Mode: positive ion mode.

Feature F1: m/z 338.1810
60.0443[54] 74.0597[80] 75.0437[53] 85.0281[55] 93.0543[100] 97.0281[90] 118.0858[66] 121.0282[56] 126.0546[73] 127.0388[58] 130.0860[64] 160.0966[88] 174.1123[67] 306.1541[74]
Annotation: Tentative composition C14H28NO8+. Confidence 0.72. RT 0.8 min.
Peaks:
60.0443: C2H6NO+
74.0597: C3H8NO+
75.0437: C3H7O2+
85.0281: C4H5O2+
93.0543: C3H9O3+
97.0281: C5H5O2+
118.0858: C5H12NO2+
121.0282: C7H5O2+
126.0546: C6H8NO2+
127.0388: C6H7O3+
130.0860: C6H12NO2+
160.0966: C7H14NO3+
174.1123: C8H16NO3+
306.1541: C13H24NO7+

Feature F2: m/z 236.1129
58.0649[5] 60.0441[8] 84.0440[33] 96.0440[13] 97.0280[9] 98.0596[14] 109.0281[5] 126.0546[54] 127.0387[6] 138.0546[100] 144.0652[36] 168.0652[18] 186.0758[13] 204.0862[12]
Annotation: [M+H]+ of C9H17NO6; probably Methyl 2-acetamido-2-deoxy-glucopyranoside, COC1OC(CO)C(O)C(O)C1NC(C)=O or a near isomer. Likely class: Organooxygen compounds. Confidence 0.76. RT 0.8 min.
Peaks:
58.0649: C3H8N+
60.0441: C2H6NO+
84.0440: C4H6NO+
96.0440: C5H6NO+
97.0280: C5H5O2+
98.0596: C5H8NO+
109.0281: C6H5O2+
126.0546: C6H8NO2+
127.0387: C6H7O3+
138.0546: C7H8NO2+
144.0652: C6H10NO3+
168.0652: C8H10NO3+
186.0758: C8H12NO4+
204.0862: C8H14NO5+

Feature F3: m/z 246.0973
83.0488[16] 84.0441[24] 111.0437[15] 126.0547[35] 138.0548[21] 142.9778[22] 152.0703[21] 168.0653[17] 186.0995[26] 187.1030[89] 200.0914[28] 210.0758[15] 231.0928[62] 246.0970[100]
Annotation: Composition C10H16NO6+; not identified further. Confidence 0.98. RT 0.8 min.
Peaks:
83.0488: C5H7O+
84.0441: C4H6NO+
111.0437: C6H7O2+
126.0547: C6H8NO2+
138.0548: C7H8NO2+
152.0703: C8H10NO2+
168.0653: C8H10NO3+
200.0914: C9H14NO4+
210.0758: C10H12NO4+
246.0970: precursor

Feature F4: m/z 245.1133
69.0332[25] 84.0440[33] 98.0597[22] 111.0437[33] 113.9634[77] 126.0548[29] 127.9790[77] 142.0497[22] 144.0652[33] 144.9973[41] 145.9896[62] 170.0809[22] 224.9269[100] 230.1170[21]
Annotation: Composition C10H17N2O5+; not identified further. This scan alone may not settle the call. Some main peaks are unassigned, so the spectrum may be mixed. RT 0.9 min.

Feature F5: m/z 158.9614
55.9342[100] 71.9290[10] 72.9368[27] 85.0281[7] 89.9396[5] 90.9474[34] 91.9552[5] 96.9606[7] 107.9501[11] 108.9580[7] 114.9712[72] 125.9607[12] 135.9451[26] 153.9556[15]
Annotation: Reads as inorganic or metal-containing ion. Confidence 0.80. RT 0.9 min.

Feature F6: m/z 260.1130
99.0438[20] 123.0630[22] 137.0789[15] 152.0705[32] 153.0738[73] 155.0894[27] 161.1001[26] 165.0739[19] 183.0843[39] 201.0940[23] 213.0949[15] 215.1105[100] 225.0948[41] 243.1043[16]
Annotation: Composition C11H18NO6+; not identified further. This scan alone may not settle the call. Some main peaks are unassigned, so the spectrum may be mixed. RT 0.9 min.

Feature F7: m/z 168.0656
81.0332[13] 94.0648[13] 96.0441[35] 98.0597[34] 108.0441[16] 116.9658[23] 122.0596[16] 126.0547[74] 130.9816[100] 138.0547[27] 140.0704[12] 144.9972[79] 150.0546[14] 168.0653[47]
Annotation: Composition C8H10NO3+; not identified further. May be an in-source fragment. Confidence 1.00. RT 0.9 min.
Peaks:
81.0332: C5H5O+
94.0648: C6H8N+
96.0441: C5H6NO+
98.0597: C5H8NO+
108.0441: C6H6NO+
122.0596: C7H8NO+
126.0547: C6H8NO2+
138.0547: C7H8NO2+
140.0704: C7H10NO2+
150.0546: C8H8NO2+
168.0653: precursor

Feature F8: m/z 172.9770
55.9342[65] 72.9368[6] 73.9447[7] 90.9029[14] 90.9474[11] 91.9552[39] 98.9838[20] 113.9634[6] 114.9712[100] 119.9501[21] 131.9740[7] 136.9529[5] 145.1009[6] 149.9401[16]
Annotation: Reads as inorganic or metal-containing ion. Confidence 0.80. RT 0.9 min.

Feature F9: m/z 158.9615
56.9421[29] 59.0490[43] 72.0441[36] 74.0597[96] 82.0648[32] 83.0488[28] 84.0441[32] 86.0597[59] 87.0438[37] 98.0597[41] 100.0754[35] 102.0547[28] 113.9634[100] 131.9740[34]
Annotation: Reads as inorganic or metal-containing ion. This scan alone may not settle the call. Confidence 0.78. RT 1.0 min.

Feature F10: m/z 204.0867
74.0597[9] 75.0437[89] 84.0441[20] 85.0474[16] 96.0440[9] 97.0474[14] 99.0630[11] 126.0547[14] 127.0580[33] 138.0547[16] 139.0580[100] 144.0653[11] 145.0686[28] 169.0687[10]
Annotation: Composition C8H14NO5+; not identified further. May be an in-source fragment. Some main peaks are unassigned, so the spectrum may be mixed. RT 1.1 min.

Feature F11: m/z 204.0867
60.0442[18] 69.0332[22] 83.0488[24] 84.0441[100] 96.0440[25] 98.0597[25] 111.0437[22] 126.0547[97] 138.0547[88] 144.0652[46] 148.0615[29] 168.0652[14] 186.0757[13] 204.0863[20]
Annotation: [M+H-H2O]+ of C8H15NO6; probably N-acetylglucosamine, CC(=O)NC1C(O)OC(CO)C(O)C1O or a near isomer. Likely class: Organooxygen compounds. Confidence 0.75. RT 1.2 min.
Peaks:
60.0442: C2H6NO+
69.0332: C4H5O+
83.0488: C5H7O+
84.0441: C4H6NO+
96.0440: C5H6NO+
98.0597: C5H8NO+
111.0437: C6H7O2+
126.0547: C6H8NO2+
138.0547: C7H8NO2+
144.0652: C6H10NO3+
168.0652: C8H10NO3+
186.0757: C8H12NO4+
204.0863: precursor
Candidates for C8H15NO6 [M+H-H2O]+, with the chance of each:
44% N-acetylglucosamine, CC(=O)NC1C(O)OC(CO)C(O)C1O
5% N-Acetyl-D-Mannosamine, CC(=O)NC(C=O)C(O)C(O)C(O)CO
51% none of these

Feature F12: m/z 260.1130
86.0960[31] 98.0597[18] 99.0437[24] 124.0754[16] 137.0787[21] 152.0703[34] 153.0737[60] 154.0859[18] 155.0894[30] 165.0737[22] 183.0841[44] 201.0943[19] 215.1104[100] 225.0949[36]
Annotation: Tentative composition C11H18NO6+. This scan alone may not settle the call. Some main peaks are unassigned, so the spectrum may be mixed. RT 1.2 min.

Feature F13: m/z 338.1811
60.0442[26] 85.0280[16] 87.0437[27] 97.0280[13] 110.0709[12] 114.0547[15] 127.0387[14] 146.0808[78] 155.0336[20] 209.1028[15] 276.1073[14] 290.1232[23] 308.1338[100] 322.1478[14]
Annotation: Tentative composition C14H28NO8+. Confidence 0.76. RT 1.2 min.
Peaks:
60.0442: C2H6NO+
85.0280: C4H5O2+
87.0437: C4H7O2+
97.0280: C5H5O2+
114.0547: C5H8NO2+
127.0387: C6H7O3+
146.0808: C6H12NO3+
155.0336: C7H7O4+
276.1073: C11H18NO7+
290.1232: C12H20NO7+
308.1338: C12H22NO8+

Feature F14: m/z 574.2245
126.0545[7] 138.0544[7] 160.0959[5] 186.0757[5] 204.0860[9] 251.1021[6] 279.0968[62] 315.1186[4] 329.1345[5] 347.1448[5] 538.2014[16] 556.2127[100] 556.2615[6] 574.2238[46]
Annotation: Mass differences fit H2O to 556.2127, 2 H2O to 538.2014. Formula candidates: C24H36N3O13+, score 0.57. Top candidate: [M+H]+ of C24H35N3O13. Assuming C24H36N3O13+: assigned ions: 556.2127 C24H34N3O12+, 538.2014 C24H32N3O11+, 347.1448 C14H23N2O8+, 329.1345 C14H21N2O7+, 315.1186 C13H19N2O7+, 279.0968 C13H15N2O5+, 251.1021 C12H15N2O4+, 204.0860 C8H14NO5+, 186.0757 C8H12NO4+, 160.0959 C7H14NO3+, 138.0544 C7H8NO2+, 126.0545 C6H8NO2+. RT 1.2 min.

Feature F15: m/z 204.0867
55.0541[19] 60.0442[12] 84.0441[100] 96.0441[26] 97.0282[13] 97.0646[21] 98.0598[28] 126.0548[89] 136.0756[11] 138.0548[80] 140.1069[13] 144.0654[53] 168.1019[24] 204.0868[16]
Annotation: [M+H-H2O]+ of C8H15NO6; probably N-acetylglucosamine, CC(=O)NC1C(O)OC(CO)C(O)C1O or a near isomer. Confidence 0.70. RT 1.3 min.
Peaks:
55.0541: C4H7+
60.0442: C2H6NO+
84.0441: C4H6NO+
96.0441: C5H6NO+
97.0282: C5H5O2+
97.0646: C6H9O+
98.0598: C5H8NO+
126.0548: C6H8NO2+
138.0548: C7H8NO2+
144.0654: C6H10NO3+
204.0868: precursor
Candidates, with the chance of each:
27% N-acetylglucosamine, CC(=O)NC1C(O)OC(CO)C(O)C1O as [M+H-H2O]+
12% N-Acetyl-D-Mannosamine, CC(=O)NC(C=O)C(O)C(O)C(O)CO as [M+H-H2O]+
10% CC(=O)NC1C2OCC(O2)C(O)C1O as [M+H]+
4% CC(=O)NC1C(O)C(O)OC(CO)C1O as [M+H-H2O]+
47% none of these

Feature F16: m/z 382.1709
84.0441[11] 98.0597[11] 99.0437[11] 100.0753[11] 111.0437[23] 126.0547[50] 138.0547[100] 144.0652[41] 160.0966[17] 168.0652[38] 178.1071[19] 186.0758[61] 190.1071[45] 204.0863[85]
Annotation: Tentatively alpha-Fucp-(1->3)-GlcpNAcOMe, COC1OC(CO)C(O)C(OC2OC(C)C(O)C(O)C2O)C1NC(C)=O or a related isomer (C15H27NO10, [M+H]+). Confidence 0.50. RT 1.3 min.
Peaks:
84.0441: C4H6NO+
98.0597: C5H8NO+
99.0437: C5H7O2+
100.0753: C5H10NO+
111.0437: C6H7O2+
126.0547: C6H8NO2+
138.0547: C7H8NO2+
144.0652: C6H10NO3+
160.0966: C7H14NO3+
168.0652: C8H10NO3+
178.1071: C7H16NO4+
186.0758: C8H12NO4+
190.1071: C8H16NO4+
204.0863: C8H14NO5+

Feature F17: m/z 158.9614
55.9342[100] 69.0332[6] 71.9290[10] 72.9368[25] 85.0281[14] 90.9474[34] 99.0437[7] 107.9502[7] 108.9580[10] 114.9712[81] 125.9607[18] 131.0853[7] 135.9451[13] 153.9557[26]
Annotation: Reads as inorganic or metal-containing ion. Confidence 0.80. RT 1.3 min.

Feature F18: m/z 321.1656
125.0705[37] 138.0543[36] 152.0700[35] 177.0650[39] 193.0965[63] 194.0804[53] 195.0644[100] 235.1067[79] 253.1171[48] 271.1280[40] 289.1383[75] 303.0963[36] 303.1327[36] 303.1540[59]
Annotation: Likely formula C13H24N2O7 ([M+H]+, ion C13H25N2O7+). Confidence 0.89. RT 1.4 min.
Peaks:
125.0705: C6H9N2O+
138.0543: C7H8NO2+
152.0700: C8H10NO2+
193.0965: C10H13N2O2+
194.0804: C10H12NO3+
195.0644: C10H11O4+
235.1067: C12H15N2O3+
253.1171: C12H17N2O4+
271.1280: C12H19N2O5+
289.1383: C12H21N2O6+
303.1540: C13H23N2O6+

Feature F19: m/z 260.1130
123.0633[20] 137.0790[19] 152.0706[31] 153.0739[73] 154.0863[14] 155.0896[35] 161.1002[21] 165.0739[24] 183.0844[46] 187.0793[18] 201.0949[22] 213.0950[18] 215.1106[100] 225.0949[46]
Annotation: Composition C11H18NO6+; not identified further. This scan alone may not settle the call. Some main peaks are unassigned, so the spectrum may be mixed. RT 1.4 min.

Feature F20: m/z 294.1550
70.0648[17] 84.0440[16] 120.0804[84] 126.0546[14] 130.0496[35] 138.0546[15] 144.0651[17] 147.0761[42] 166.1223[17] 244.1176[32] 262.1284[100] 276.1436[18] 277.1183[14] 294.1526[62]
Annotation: Likely formula C12H23NO7 ([M+H]+, ion C12H24NO7+). Confidence 0.90. RT 1.4 min.
Peaks:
70.0648: C4H8N+
84.0440: C4H6NO+
120.0804: C8H10N+
126.0546: C6H8NO2+
130.0496: C5H8NO3+
138.0546: C7H8NO2+
144.0651: C6H10NO3+
166.1223: C10H16NO+
244.1176: C11H18NO5+
262.1284: C11H20NO6+
276.1436: C12H22NO6+
294.1526: precursor
Candidates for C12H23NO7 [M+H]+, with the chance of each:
10% COC1OC(C)C(NC(=O)C(O)CCO)C(O)C1OC
90% none of these

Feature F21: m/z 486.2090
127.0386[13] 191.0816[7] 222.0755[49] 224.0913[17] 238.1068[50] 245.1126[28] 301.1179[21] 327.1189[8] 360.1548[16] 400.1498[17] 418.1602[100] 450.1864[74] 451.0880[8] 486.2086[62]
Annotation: Mass differences fit 2 H2O to 450.1864. Fragments with one fitting formula: 127.0386 C6H7O3+. RT 1.4 min.

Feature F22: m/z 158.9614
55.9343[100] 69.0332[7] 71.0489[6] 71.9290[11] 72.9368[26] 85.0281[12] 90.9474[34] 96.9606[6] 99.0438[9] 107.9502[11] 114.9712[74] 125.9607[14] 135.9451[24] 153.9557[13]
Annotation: Reads as inorganic or metal-containing ion. Confidence 0.80. RT 1.5 min.

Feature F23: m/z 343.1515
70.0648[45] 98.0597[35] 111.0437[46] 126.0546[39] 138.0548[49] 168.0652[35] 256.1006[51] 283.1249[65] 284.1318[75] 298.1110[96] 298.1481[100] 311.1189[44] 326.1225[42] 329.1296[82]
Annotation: Fragments with one fitting formula: 168.0652 C8H10NO3+, 138.0548 C7H8NO2+, 126.0546 C6H8NO2+, 111.0437 C6H7O2+, 98.0597 C5H8NO+, 70.0648 C4H8N+. Commonly read as 70.0648 (proline immonium), though other structures fit. RT 1.5 min.

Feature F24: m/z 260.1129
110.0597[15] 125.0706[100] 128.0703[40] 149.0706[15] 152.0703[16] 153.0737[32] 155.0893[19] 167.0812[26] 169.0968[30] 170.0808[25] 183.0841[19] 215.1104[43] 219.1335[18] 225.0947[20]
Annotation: Tentative composition C11H18NO6+. This scan alone may not settle the call. Some main peaks are unassigned, so the spectrum may be mixed. RT 1.5 min.

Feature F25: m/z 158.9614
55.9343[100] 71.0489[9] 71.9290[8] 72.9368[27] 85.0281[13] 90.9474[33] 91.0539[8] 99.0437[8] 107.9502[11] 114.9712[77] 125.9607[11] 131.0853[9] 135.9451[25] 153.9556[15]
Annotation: Reads as inorganic or metal-containing ion. Confidence 0.80. RT 1.6 min.

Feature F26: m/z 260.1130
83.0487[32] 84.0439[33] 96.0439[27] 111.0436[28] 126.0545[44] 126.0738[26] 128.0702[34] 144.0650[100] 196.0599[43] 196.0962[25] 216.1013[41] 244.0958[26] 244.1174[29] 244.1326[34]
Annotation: Tentative composition C11H18NO6+. Confidence 0.75. RT 1.6 min.
Peaks:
83.0487: C5H7O+
84.0439: C4H6NO+
96.0439: C5H6NO+
111.0436: C6H7O2+
126.0545: C6H8NO2+
128.0702: C6H10NO2+
144.0650: C6H10NO3+
196.0599: C9H10NO4+
196.0962: C10H14NO3+

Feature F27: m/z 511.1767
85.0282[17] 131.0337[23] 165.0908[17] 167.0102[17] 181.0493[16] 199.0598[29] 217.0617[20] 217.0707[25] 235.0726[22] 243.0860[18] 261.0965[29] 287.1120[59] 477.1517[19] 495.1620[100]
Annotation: Fragments with one fitting formula: 165.0908 C10H13O2+, 131.0337 C5H7O4+, 85.0282 C4H5O2+. RT 1.6 min.

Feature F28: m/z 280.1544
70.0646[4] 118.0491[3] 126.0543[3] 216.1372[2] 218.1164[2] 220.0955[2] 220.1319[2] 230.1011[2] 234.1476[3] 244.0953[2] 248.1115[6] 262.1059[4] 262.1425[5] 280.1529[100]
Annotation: Composition C15H22NO4+; not identified further. Confidence 0.96. RT 1.6 min.
Peaks:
70.0646: C4H8N+
118.0491: C4H8NO3+
126.0543: C6H8NO2+
216.1372: C14H18NO+
218.1164: C13H16NO2+
220.0955: C12H14NO3+
220.1319: C13H18NO2+
234.1476: C14H20NO2+
262.1425: C15H20NO3+
280.1529: precursor

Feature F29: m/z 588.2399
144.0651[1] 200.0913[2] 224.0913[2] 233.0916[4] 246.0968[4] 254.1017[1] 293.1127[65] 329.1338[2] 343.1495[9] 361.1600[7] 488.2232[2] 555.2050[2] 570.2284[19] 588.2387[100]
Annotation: Mass differences fit H2O to 570.2284. Formula candidates: C25H38N3O13+, score 0.39. RT 1.6 min.

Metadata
MS platform: Orbitrap Fusion Lumos
Preparation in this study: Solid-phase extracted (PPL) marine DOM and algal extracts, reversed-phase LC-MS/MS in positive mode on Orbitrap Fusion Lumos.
Sample: material: algal extract mixed with marine dissolved organic matter; method: positive mode, MS2, Orbitrap Fusion Lumos
Project: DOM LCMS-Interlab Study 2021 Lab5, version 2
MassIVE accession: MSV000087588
